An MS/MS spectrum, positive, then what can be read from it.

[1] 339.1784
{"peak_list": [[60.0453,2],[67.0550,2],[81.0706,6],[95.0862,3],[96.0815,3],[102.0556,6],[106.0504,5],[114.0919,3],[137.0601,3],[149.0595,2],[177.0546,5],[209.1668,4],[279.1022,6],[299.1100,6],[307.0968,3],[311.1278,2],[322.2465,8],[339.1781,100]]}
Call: Best ion formula, uncertain: C16H28NaO6+. This spectrum alone may not be enough to confirm it. RT = 14.4 min

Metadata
Source: Cyrtopodium glutiniferum
Acquired on: Q Exactive Plus
Preparation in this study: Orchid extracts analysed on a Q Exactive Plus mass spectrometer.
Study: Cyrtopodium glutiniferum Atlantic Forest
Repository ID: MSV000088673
